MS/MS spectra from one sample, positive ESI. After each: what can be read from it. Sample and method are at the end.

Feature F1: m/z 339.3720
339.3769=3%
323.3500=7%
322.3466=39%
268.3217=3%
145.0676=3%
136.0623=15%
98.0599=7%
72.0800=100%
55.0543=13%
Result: Tentatively N'-[(Z)-octadec-9-enyl]butane-1,4-diamine, CCCCCCCCC=CCCCCCCCCNCCCCN or a related isomer (C22H46N2, [M+H]+). Retention time: 845 s.
Fragment ions: m/z 339.3769 C22H47N2+ (precursor); m/z 322.3466 C22H44N+; m/z 72.0800 C4H10N+; m/z 55.0543 C4H7+
Possible structures for C22H46N2 [M+H]+ (probability): 61% N'-[(Z)-octadec-9-enyl]butane-1,4-diamine, CCCCCCCCC=CCCCCCCCCNCCCCN; 39% something else

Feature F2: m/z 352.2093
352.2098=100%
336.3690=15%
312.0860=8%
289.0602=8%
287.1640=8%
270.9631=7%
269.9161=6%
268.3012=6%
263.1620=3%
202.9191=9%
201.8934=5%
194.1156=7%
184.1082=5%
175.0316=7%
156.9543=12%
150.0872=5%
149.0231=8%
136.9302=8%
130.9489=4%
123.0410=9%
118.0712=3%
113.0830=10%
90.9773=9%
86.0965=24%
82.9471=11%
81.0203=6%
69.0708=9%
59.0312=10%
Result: Ion formula C17H31NNaO5+; adduct and structure open. This ion alone may not settle the call. Retention time: 846 s.

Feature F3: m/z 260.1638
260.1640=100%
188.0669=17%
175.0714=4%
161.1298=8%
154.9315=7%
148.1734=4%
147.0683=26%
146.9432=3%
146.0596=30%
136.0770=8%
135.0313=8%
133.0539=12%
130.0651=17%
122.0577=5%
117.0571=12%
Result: C16H22NO2+; most likely C16H21NO2 as [M+H]+. No structure assigned. Retention time: 847 s.
Fragment ions: m/z 260.1640 C16H22NO2+ (precursor); m/z 147.0683 C9H9NO+•; m/z 146.0596 C9H8NO+; m/z 135.0313 C7H5NO2+•; m/z 130.0651 C9H8N+; m/z 117.0571 C8H7N+•
Possible structures for C16H21NO2 [M+H]+ (probability): 41% 2-heptyl-3-hydroxy-4(1H)-Quinolone, CCCCCCCc1nc2ccccc2c(O)c1O; 59% something else

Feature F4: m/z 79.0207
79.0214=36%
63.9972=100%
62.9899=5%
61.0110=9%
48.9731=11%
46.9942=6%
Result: Likely Dimethyl sulfoxide, C[S+](C)[O-] (C2H6OS, [M+H]+). Retention time: 854 s.
Fragment ions: m/z 79.0214 C2H7OS+ (precursor); m/z 62.9899 CH3OS+; m/z 61.0110 C2H5S+; m/z 46.9942 CH3S+
Possible structures for C2H6OS [M+H]+ (probability): 78% Dimethyl sulfoxide, C[S+](C)[O-]; 22% something else

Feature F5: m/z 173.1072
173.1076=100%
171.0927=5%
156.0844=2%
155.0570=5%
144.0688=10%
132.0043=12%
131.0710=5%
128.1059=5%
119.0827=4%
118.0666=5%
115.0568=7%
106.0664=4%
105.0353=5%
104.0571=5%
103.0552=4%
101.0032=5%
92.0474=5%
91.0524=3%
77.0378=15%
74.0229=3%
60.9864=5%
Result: Ion formula probably C11H13N2+. Retention time: 854 s.

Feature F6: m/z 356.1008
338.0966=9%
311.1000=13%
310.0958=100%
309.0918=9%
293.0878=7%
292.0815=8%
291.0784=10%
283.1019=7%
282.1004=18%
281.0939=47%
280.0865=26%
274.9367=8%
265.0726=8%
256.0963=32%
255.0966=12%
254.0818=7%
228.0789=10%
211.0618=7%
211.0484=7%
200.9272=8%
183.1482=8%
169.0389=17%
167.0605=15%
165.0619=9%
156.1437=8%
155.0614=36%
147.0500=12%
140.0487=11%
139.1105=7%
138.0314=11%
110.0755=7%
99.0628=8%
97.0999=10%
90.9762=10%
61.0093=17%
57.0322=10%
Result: C21H14N3O3+; most likely C21H13N3O3 as [M+H]+. No structure assigned. This scan alone may not settle the call. Retention time: 857 s.
Fragment ions: m/z 310.0958 C20H12N3O+; m/z 280.0865 C19H10N3+; m/z 167.0605 C11H7N2+; m/z 155.0614 C10H7N2+; m/z 140.0487 C10H6N+; m/z 138.0314 C7H6O3+•

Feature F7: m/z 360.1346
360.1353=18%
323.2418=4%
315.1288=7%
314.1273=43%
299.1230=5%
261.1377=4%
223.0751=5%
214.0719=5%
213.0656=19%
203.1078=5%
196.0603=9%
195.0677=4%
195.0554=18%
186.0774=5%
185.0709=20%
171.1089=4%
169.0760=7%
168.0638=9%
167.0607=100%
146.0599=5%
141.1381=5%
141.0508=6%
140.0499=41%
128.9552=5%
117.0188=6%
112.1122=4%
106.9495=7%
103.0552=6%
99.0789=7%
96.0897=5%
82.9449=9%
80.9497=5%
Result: Tentatively O=C(NC(Cc1ccccc1)C(=O)O)c1nccc2c1[nH]c1ccccc12 (C21H17N3O3, [M+H]+). Class: Carboxylic acids and derivatives. Retention time: 860 s.
Fragment ions: m/z 360.1353 C21H18N3O3+ (precursor); m/z 314.1273 C20H16N3O+; m/z 223.0751 C15H11O2+; m/z 213.0656 C12H9N2O2+; m/z 195.0554 C12H7N2O+; m/z 185.0709 C11H9N2O+; m/z 169.0760 C11H9N2+; m/z 167.0607 C11H7N2+; m/z 146.0599 C9H8NO+; m/z 140.0499 C10H6N+; m/z 103.0552 C8H7+
Possible structures for C21H17N3O3 [M+H]+ (probability): 62% O=C(NC(Cc1ccccc1)C(=O)O)c1nccc2c1[nH]c1ccccc12; 6% O=C(NC(Cc1ccccc1)C(=O)O)c1cc2c(cn1)[nH]c1ccccc12; 32% something else

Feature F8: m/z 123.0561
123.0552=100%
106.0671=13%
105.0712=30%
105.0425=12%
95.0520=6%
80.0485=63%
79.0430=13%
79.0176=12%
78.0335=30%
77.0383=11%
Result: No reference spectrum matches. Formula: undetermined. Small ions: 79.0176 C5H3O+, 78.0335 C5H4N+, 77.0383 C6H5+. Retention time: 865 s.

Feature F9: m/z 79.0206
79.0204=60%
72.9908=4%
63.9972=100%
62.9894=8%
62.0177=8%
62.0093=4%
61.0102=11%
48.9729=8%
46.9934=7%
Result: Likely Dimethyl sulfoxide, C[S+](C)[O-] (C2H6OS, [M+H]+). Retention time: 867 s.
Fragment ions: m/z 79.0204 C2H7OS+ (precursor); m/z 62.9894 CH3OS+; m/z 61.0102 C2H5S+
Possible structures for C2H6OS [M+H]+ (probability): 78% Dimethyl sulfoxide, C[S+](C)[O-]; 22% something else

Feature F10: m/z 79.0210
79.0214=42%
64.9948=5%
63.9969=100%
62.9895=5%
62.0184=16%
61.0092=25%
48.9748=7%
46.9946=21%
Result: Likely Dimethyl sulfoxide, C[S+](C)[O-] (C2H6OS, [M+H]+). Retention time: 868 s.
Fragment ions: m/z 79.0214 C2H7OS+ (precursor); m/z 62.9895 CH3OS+; m/z 48.9748 HOS+; m/z 46.9946 CH3S+
Possible structures for C2H6OS [M+H]+ (probability): 78% Dimethyl sulfoxide, C[S+](C)[O-]; 22% something else

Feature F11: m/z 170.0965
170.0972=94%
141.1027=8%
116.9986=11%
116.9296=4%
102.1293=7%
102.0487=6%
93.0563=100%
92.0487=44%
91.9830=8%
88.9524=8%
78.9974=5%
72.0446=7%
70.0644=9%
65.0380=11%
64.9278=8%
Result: Ion formula C12H12N+; adduct and structure open. This scan alone may not settle the call. Retention time: 871 s.

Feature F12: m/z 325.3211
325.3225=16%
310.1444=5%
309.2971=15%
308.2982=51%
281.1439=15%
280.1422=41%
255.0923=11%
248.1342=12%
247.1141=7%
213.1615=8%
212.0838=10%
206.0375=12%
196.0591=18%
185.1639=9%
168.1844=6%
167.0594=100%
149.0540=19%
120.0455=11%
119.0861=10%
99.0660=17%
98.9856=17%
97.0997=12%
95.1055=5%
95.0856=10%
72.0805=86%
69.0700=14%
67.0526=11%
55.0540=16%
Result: Ion formula probably C20H41N2O+. Retention time: 871 s.

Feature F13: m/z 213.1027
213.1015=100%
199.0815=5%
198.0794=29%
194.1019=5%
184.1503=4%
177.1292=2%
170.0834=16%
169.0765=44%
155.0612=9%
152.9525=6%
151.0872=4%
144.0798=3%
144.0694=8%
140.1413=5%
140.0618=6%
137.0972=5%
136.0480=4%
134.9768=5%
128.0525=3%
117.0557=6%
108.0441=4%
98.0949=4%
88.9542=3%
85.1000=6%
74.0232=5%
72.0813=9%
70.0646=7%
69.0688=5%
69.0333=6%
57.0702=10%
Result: Tentatively Harmine, COc1ccc2c(c1)[nH]c1c(C)nccc12 (C13H12N2O, [M+H]+). Retention time: 872 s.
Fragment ions: m/z 213.1015 C13H13N2O+ (precursor); m/z 198.0794 C12H10N2O+•; m/z 170.0834 C11H10N2+•; m/z 169.0765 C11H9N2+; m/z 155.0612 C10H7N2+; m/z 140.0618 C11H8+•; m/z 108.0441 C6H6NO+; m/z 70.0646 C4H8N+; m/z 69.0333 C4H5O+
Possible structures for C13H12N2O [M+H]+ (probability): 57% Harmine, COc1ccc2c(c1)[nH]c1c(C)nccc12; 8% 6-Methoxyharman, COc1ccc2[nH]c3c(C)nccc3c2c1; 35% something else

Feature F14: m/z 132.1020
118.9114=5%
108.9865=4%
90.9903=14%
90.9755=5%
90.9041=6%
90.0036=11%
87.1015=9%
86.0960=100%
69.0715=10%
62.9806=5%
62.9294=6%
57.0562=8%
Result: Tentatively Isoleucine, CCC(C)C(N)C(=O)O or a related isomer (C6H13NO2, [M+H]+). Class: Carboxylic acids and derivatives. This scan alone may not settle the call. Retention time: 877 s.
Fragment ions: m/z 86.0960 C5H12N+
Possible structures for C6H13NO2 [M+H]+ (probability): 68% Isoleucine, CCC(C)C(N)C(=O)O; 32% something else

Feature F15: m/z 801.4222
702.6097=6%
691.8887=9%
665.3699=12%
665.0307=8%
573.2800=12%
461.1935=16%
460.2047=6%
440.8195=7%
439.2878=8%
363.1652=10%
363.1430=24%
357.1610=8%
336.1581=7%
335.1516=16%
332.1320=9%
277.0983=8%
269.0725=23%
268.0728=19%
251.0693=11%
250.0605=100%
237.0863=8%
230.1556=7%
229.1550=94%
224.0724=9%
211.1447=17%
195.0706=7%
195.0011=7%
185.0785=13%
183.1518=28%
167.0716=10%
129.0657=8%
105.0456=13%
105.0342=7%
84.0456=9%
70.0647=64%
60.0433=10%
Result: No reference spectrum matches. Formula: undetermined. Small ions: 129.0657 C5H9N2O2+, 70.0647 C4H8N+. Commonly read as 70.0647 (proline immonium), though other structures fit. Retention time: 880 s.

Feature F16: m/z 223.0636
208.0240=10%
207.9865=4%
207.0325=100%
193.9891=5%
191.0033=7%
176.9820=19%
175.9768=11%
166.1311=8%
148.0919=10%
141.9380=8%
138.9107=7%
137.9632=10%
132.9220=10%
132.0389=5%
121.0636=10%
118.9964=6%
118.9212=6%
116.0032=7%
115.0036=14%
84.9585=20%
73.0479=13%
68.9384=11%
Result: Ion formula probably C9H19S3+. This scan alone may not settle the call. Some main peaks are unassigned, so the spectrum may be mixed. Retention time: 891 s.

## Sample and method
Organism or sample type: Pseudomonas aeruginosa
MS platform: timsTOF Pro
Study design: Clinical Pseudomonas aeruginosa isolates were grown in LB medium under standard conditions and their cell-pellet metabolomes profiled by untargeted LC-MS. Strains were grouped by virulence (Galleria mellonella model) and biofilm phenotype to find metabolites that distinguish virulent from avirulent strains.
Extract: methanol
Medium: LB medium
Method: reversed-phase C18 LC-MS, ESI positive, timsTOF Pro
Material: bacterial cell pellet
Strain: isolate F1764
Time: grown to OD600 about 2
Study: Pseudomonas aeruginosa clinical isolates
